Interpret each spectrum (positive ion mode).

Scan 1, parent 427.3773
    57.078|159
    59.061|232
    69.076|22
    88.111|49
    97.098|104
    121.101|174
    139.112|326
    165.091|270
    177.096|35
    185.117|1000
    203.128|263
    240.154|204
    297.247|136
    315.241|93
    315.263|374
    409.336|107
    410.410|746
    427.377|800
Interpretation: Likely formula C26H50O4 ([M+H]+, ion C26H51O4+). It comes off at 5.6 min.

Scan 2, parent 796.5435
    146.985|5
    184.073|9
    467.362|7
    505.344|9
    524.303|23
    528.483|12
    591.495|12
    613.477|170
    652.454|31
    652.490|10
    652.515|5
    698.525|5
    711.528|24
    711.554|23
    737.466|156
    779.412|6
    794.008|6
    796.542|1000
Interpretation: Likely the lipid PC 34:2;O (C42H80NO9P, [M+Na]+). Estimated probability 0.89. It comes off at 5.6 min.
Peak formulas, by exact mass: 505.344 = C28H51NaO4P+; 524.303 = C24H47NO9P+; 796.542 = precursor

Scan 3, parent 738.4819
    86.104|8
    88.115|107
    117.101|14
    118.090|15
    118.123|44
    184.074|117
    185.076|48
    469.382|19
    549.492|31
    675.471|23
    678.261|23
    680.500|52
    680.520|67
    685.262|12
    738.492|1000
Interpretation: Fragments with one fitting formula: 118.123 C6H16NO+, 117.101 C5H13N2O+. No confident formula. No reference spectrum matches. It comes off at 5.4 min.

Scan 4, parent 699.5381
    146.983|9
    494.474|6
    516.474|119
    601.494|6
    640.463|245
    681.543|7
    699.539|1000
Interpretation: Likely formula C37H77N2O6P ([M+Na]+, ion C37H77N2NaO6P+). Estimated probability 0.96. It comes off at 5.5 min.
Peak formulas, by exact mass: 640.463 = C34H68NNaO6P+ loss of C3H9N; 699.539 = precursor

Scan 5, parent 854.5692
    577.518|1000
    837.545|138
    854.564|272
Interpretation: Tentatively the lipid PI 34:1 (C43H81O13P, [M+NH4]+). Estimated probability 0.57. It comes off at 5.6 min.
Peak formulas, by exact mass: 577.518 = C37H69O4+; 837.545 = C43H82O13P+ loss of NH3

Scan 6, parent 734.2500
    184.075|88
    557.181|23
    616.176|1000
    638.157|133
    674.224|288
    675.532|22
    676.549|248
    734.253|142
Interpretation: Formula candidates: C31H44NO19+, score 0.14. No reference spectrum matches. It comes off at 5.2 min.

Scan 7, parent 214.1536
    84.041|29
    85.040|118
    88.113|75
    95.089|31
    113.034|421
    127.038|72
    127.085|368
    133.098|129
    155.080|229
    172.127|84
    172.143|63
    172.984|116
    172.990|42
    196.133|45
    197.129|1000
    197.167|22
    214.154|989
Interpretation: Ion formula probably C10H20N3O2+. Estimated probability 0.74. It comes off at 5.4 min.
Peak formulas, by exact mass: 85.040 = C3H5N2O+; 113.034 = C4H5N2O2+; 133.098 = C5H13N2O2+ loss of C5H7N; 155.080 = C7H11N2O2+ loss of C3H9N; 197.129 = C10H17N2O2+ loss of NH3; 214.154 = precursor

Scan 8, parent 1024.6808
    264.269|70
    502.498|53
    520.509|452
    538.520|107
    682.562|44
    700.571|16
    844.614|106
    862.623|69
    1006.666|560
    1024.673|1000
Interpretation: [M+H]+ of C52H97NO18; a weak lead is iGb3Cer d18:1/16:0, CCCCCCCCCCCCCC=CC(O)C(COC1OC(CO)C(OC2OC(CO)C(O)C(OC3OC(CO)C(O)C(O)C3O)C2O)C(O)C1O)NC(=O)CCCCCCCCCCCCCCC or something close to it. Estimated probability 0.53. It comes off at 5.7 min.
Structure candidates for C52H97NO18 [M+H]+, most likely first: CCCCCCCCCCCCCC=CC(O)C(COC1OC(CO)C(OC2OC(CO)C(OC3OC(CO)C(O)C(O)C3O)C(O)C2O)C(O)C1O)NC(=O)CCCCCCCCCCCCCCC 0.27; iGb3Cer d18:1/16:0, CCCCCCCCCCCCCC=CC(O)C(COC1OC(CO)C(OC2OC(CO)C(O)C(OC3OC(CO)C(O)C(O)C3O)C2O)C(O)C1O)NC(=O)CCCCCCCCCCCCCCC 0.07; CCCCCCCCCCCCCC=CC(O)C(COC1OC(COC2OC(COC3OC(CO)C(O)C(O)C3O)C(O)C(O)C2O)C(O)C(O)C1O)NC(=O)CCCCCCCCCCCCCCC 0.04; not listed 0.62
Peak formulas, by exact mass: 264.269 = C18H34N+; 502.498 = C34H64NO+; 682.562 = C40H76NO7+; 844.614 = C46H86NO12+; 862.623 = C46H88NO13+; 1006.666 = C52H96NO17+ loss of H2O; 1024.673 = precursor

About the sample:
Organism: Homo sapiens
Study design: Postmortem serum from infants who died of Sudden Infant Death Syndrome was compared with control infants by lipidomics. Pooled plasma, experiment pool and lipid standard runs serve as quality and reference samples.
Method: positive mode
Material: postmortem serum
Clinical group: Sudden Infant Death Syndrome
Project: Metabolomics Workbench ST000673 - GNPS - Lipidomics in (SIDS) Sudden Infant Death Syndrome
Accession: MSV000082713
